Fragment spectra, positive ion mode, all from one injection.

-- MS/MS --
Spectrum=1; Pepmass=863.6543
88.112/0.04
89.114/0.02
197.080/0.01 = C10H13O4+
467.418/0.03
549.493/0.02
550.478/0.01
551.482/0.04
551.502/0.01 = C35H67O4+
552.509/0.04
552.536/0.01
564.476/0.03 = C35H64O5+•
575.474/0.01
575.503/0.08 = C37H67O4+
576.513/0.17 = C37H68O4+•
577.511/0.01
578.514/0.05
590.499/0.01
603.499/0.01 = C38H67O5+
603.527/0.01 = C41H72K+
603.549/0.03
604.538/0.08
604.565/0.02
744.617/0.02 = C49H85KO2+•
781.573/0.02 = C47H82KO6+ loss of C6H10
786.674/0.02 = C50H90O6+•
846.713/0.01
846.735/0.01
863.656/1.00 = C53H92KO6+ precursor
Ion formula probably C53H92KO6+. RT = 588 s

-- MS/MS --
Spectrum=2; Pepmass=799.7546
496.445/0.02
497.446/0.04
498.449/0.02 = C30H60NO4+
523.468/0.04
524.477/0.20
525.479/0.38
526.483/0.28 = C32H64NO4+
551.503/0.02
552.507/0.08
553.510/0.20
554.514/0.18 = C34H68NO4+
581.545/0.02
582.544/0.02 = C36H72NO4+
799.750/1.00 = C48H99N2O6+ precursor
Ion formula probably C48H99N2O6+. This ion alone may not settle the call. RT = 618 s

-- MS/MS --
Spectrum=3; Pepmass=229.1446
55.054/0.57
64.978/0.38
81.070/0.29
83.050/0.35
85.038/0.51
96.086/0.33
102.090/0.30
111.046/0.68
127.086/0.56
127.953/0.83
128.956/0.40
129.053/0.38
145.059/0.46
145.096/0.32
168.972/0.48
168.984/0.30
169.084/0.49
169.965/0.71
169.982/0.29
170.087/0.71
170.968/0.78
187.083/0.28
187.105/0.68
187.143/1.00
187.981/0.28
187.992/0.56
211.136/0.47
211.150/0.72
Ion formula probably C12H21O4+. The call may need more than this one scan. RT = 698 s

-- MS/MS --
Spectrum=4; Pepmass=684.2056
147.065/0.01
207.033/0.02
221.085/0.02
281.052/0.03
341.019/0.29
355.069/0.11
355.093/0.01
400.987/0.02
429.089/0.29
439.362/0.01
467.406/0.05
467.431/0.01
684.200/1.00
Reads as siloxane background ion. RT = 761 s

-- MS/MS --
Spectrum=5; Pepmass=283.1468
95.090/0.03
96.951/0.10
102.969/0.23
114.961/1.00 = H4O3PS+
127.087/0.02
139.014/0.03
149.135/0.02
162.991/0.09
163.026/0.15
171.024/0.32 = C4H12O3PS+
181.062/0.04
181.980/0.03
182.076/0.02
198.125/0.02
199.077/0.02
223.047/0.04
223.077/0.04
223.107/0.11
224.102/0.03
224.128/0.03
227.087/0.33 = C8H20O3PS+ loss of C4H8
241.156/0.08
247.243/0.04
265.210/0.06
265.253/0.04
266.113/0.02
266.152/0.03
Ion formula probably C12H28O3PS+. Likely class: Organic phosphoric acids and derivatives. RT = 811 s

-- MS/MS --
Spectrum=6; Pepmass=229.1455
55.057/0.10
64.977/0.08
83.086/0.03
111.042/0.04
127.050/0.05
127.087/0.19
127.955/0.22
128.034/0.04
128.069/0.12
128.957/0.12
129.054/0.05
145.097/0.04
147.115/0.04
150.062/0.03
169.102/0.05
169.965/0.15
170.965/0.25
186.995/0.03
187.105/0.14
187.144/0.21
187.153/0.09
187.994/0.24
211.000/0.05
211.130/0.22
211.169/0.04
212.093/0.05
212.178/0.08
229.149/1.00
Neutral losses: C6H10O4 to 83.086. Fragments with one fitting formula: 169.102 C13H13+, 83.086 C6H11+. No confident formula. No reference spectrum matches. RT = 860 s

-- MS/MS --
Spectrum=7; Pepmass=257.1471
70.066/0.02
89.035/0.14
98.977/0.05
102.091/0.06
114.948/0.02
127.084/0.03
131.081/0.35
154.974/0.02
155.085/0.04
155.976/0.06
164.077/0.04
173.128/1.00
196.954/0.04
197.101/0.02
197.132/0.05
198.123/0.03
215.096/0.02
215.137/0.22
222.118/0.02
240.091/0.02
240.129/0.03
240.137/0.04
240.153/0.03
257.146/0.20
Neutral losses: C2H2O to 215.137. Fragments with one fitting formula: 131.081 C5H11N2O2+. No confident formula. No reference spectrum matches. RT = 890 s

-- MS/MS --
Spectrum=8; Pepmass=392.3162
57.073/0.02
71.087/0.03
113.133/0.02
121.028/0.02
149.023/1.00 = C8H5O3+
150.026/0.53
167.033/0.12
168.037/0.06
279.159/0.03
280.162/0.06
Ion formula probably C24H42NO3+. The call may need more than this one scan. RT = 975 s

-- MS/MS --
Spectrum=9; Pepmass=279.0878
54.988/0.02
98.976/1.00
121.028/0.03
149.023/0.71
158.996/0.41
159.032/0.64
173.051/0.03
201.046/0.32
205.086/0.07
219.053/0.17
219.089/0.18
Reads as metal adduct ion. RT = 982 s

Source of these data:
Sample origin: Homo sapiens
Sample metadata: material: plasma
Data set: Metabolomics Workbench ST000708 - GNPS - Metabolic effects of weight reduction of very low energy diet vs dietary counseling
